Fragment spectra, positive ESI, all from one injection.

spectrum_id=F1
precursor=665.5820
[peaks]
175.142[4%]  257.222[4%]
261.250[7%]  297.244[5%](C18H33O3+)
367.327[5%]  369.351[83%](C27H45+)
370.353[33%]  371.360[5%]
383.333[6%](C27H43O+)  385.348[4%](C27H45O+)
445.359[4%]  647.643[6%]
648.546[6%]  665.586[100%](precursor)
//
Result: A weak lead: CE 18:2;O, C45H76O3, [M+H]+. A better scan would help confirm this. Observed at 562 s.

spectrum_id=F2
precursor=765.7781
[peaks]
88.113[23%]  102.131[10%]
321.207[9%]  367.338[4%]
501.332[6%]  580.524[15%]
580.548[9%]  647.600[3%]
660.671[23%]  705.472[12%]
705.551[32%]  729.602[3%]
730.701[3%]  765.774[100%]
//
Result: By mass alone: 88.113 C5H14N+. Observed at 562 s.

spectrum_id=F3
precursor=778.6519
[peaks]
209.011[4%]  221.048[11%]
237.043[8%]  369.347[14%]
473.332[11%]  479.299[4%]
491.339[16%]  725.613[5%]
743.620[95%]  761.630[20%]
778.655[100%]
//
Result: Neutral losses: NH3 to 761.630, H2O + NH3 to 743.620. Observed at 564 s.

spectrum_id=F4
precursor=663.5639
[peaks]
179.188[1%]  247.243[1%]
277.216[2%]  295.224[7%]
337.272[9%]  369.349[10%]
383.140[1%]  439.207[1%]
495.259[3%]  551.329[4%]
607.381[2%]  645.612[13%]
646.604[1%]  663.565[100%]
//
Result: Tentative composition C45H75O3+. The call may need more than this one scan. Observed at 566 s.

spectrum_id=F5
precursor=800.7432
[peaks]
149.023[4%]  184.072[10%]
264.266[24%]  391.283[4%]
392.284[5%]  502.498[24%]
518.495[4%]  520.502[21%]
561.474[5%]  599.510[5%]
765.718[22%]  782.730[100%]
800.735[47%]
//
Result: Tentative composition C52H98NO4+. A better scan would help confirm this. Observed at 570 s.

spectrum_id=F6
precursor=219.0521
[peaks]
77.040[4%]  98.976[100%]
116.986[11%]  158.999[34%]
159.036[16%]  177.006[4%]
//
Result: Likely metal adduct ion. Observed at 570 s.

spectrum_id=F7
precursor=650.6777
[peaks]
247.163[4%]  264.241[3%]
268.299[7%](C18H38N+)  282.313[7%](C19H40N+)
296.332[20%](C20H42N+)  314.337[4%]
354.365[4%]  369.351[49%]
370.356[3%]  563.407[4%]
570.469[4%]  632.668[36%](C43H86NO+ loss of H2O)
633.518[11%]  650.680[100%](precursor)
//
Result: Tentative composition C43H88NO2+. A better scan would help confirm this. Observed at 571 s.

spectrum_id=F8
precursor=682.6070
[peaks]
263.234[11%]  367.335[100%](C27H43+)
369.350[9%](C27H45+)  383.332[5%](C27H43O+)
385.343[12%]  647.573[35%](C45H75O2+ loss of H2O + NH3)
682.609[9%](precursor)
//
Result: Probably CE 18:2;O, C45H76O3, as [M+NH4]+. Observed at 571 s.

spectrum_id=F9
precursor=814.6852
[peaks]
184.073[3%]  337.273[2%](C21H37O3+)
517.420[12%]  519.439[7%](C33H59O4+)
545.454[4%](C35H61O4+)  547.465[6%]
569.456[5%](C37H61O4+)  571.472[2%](C37H63O4+)
573.482[5%]  575.504[2%](C37H67O4+)
597.485[3%](C39H65O4+)  599.499[12%](C39H67O4+)
797.655[8%]  814.684[100%](precursor)
//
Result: Ion formula C51H92NO6+; adduct and structure open. Observed at 572 s.

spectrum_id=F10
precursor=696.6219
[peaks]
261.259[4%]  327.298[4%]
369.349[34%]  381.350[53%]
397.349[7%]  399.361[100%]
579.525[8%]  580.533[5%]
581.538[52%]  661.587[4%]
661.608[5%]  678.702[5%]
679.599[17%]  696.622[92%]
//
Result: Neutral losses: NH3 to 679.599. Tentative formulas, best first: C41H82N3O5+ (81% of fragment height). Observed at 574 s.

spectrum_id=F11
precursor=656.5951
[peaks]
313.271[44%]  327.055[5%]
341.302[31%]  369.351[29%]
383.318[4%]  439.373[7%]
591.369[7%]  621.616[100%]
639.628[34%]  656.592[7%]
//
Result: Tentative composition C43H78NO3+. A better scan would help confirm this. Observed at 577 s.

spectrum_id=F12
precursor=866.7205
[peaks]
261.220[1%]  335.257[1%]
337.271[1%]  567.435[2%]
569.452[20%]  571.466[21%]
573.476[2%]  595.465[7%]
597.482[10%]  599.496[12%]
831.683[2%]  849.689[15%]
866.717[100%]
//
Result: Ion formula C55H96NO6+; adduct and structure open. A better scan would help confirm this. Observed at 580 s.

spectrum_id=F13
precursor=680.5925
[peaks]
367.334[5%](C27H43+)  369.350[100%](C27H45+)
495.260[8%]  551.325[6%]
607.386[10%]  663.451[33%]
663.558[5%]  680.596[24%](precursor)
//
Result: Tentatively CCCc1oc(CCCCCCCCC(=O)OC2CCC3(C)C(=CCC4C3CCC3(C)C(C(C)CCCC(C)C)CCC43)C2)c(C)c1C or a related isomer (C45H74O3, [M+NH4]+). Class: Steroids and steroid derivatives. Observed at 581 s.

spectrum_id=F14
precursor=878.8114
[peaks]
355.072[9%]  371.101[7%]
429.084[4%]  559.505[45%]
561.520[14%](C37H69O3+)  563.536[100%](C37H71O3+)
575.495[5%]  577.516[7%](C37H69O4+)
581.554[4%](C37H73O4+)  587.536[13%]
603.531[18%]  843.775[37%](C55H103O5+ loss of H2O + NH3)
861.788[33%](C55H105O6+ loss of NH3)  878.803[42%]
//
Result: Likely formula C55H104O6 ([M+NH4]+, ion C55H108NO6+). Observed at 587 s.
Structure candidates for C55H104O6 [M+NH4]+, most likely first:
  0.04 CCCCCCCCC=CCCCCCCCC(=O)OC(CO)C(O)(C(=O)CCCCCCCCCCCCCCC)C(=O)CCCCCCCCCCCCCCCCC
  0.03 CCCCCCCCC=CCCCCCCCC(=O)C(CCCCCCCCCCCCCC)C(=O)C(O)(C(=O)CCCCCCCCCCCCCCCCC)C(O)CO
  0.03 CCCCCCCCC=CCCCCCCCC(=O)OC(COC(=O)CCCCCCCCCCCCCCCCC)C(O)C(=O)CCCCCCCCCCCCCCC
  0.90 not listed

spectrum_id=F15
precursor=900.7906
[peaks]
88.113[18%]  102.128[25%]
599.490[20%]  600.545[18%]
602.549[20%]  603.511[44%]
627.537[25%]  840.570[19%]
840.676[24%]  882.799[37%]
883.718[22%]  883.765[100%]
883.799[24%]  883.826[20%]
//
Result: Ion formula C57H106NO6+; adduct and structure open. Observed at 587 s.

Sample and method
Run type: pooled QC
Study: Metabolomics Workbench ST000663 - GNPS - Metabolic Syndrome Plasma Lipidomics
